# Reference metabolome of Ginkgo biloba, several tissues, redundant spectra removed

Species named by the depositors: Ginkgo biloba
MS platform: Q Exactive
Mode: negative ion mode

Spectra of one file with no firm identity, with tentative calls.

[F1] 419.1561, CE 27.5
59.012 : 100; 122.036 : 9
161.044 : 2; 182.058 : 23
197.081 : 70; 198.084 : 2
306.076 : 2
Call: Ranked ion formulas (unconfirmed): C20H24FN4O3S- 0.85. The first would be C20H25FN4O3S as [M-H]-. Under C20H24FN4O3S-: main product ions: 197.081 C11H14FS-, 182.058 C7H8N3O3-, 122.036 C5H4N3O-. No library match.

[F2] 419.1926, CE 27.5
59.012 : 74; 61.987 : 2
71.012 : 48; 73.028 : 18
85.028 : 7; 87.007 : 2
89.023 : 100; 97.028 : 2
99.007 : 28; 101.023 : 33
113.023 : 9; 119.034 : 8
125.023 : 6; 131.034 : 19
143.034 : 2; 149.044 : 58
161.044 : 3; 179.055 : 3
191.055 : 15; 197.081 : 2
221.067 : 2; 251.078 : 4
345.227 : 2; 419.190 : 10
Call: Ion formula probably C19H31O10-. The call may need more than this one scan.

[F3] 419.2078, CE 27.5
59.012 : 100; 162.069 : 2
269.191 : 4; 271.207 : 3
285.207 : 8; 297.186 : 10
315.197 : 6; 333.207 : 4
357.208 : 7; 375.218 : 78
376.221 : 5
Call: Likely formula C23H32O7 ([M-H]-, ion C23H31O7-).

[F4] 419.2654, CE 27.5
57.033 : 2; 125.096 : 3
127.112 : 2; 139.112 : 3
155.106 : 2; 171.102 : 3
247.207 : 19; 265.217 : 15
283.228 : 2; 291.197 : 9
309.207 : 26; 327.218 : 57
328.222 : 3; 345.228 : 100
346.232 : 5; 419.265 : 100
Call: Ranked ion formulas (unconfirmed): C21H39O8- 0.75. Under C21H39O8-: main product ions: 345.228 C18H33O6-, 327.218 C18H31O5-, 309.207 C18H29O4-, 291.197 C18H27O3-, 265.217 C17H29O2-. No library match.

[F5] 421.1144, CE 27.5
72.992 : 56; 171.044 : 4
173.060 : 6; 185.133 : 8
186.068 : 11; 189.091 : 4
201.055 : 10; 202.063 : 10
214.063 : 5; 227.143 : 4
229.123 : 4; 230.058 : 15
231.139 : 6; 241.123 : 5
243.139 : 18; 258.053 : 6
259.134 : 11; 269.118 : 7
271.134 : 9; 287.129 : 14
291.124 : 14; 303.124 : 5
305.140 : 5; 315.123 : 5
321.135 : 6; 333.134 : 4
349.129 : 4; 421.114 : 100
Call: Likely formula C20H22O10 ([M-H]-, ion C20H21O10-). (p = 0.95).
Peak formulas, by exact mass: 185.133: C14H17- | 189.091: C12H13O2- | 202.063: C12H10O3-• | 229.123: C15H17O2- | 230.058: C13H10O4-• | 241.123: C16H17O2- | 243.139: C16H19O2- | 258.053: C14H10O5-• | 259.134: C16H19O3- | 269.118: C17H17O3- | 271.134: C17H19O3- | 287.129: C17H19O4- | 291.124: C16H19O5- | 303.124: C17H19O5- | 305.140: C17H21O5- | 315.123: C18H19O5- | 321.135: C17H21O6- loss of C3O4 | 333.134: C18H21O6- loss of C2O4 | 349.129: C18H21O7- loss of C2O3 | 421.114: C20H21O10- precursor
Chance of each structure for C20H22O10 [M-H]-: CC1=C2C(OC1=O)C(O)C13C4OC(=O)C21OC1OC(=O)C(O)C13C(C(C)(C)C)C4O (0.10) | something else (0.90)

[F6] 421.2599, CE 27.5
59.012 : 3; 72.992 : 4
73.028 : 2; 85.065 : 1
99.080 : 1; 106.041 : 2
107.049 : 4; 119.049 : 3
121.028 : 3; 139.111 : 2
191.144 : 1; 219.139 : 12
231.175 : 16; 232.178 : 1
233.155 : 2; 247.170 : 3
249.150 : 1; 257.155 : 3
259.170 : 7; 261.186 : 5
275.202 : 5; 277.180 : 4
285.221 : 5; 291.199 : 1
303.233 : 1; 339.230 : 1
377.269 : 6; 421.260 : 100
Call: Likely formula C24H38O6 ([M-H]-, ion C24H37O6-). (p = 0.73).
Peak formulas, by exact mass: 191.144: C13H19O- | 219.139: C14H19O2- | 231.175: C16H23O- | 233.155: C15H21O2- | 247.170: C16H23O2- | 249.150: C15H21O3- | 257.155: C17H21O2- | 259.170: C17H23O2- | 261.186: C17H25O2- | 275.202: C18H27O2- | 277.180: C17H25O3- | 303.233: C20H31O2- | 421.260: C24H37O6- precursor

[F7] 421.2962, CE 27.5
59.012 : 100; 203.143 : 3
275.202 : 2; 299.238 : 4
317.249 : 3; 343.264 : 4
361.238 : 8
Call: Likely formula C25H42O5 ([M-H]-, ion C25H41O5-).

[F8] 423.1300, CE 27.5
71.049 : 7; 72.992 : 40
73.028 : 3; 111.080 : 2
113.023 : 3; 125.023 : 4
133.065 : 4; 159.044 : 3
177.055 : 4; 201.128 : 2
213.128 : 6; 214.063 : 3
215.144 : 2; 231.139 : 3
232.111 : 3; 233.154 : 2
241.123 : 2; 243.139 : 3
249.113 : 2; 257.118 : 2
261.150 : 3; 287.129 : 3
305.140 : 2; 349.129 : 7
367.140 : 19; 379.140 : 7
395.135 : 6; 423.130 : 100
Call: Ion formula probably C20H23O10-.
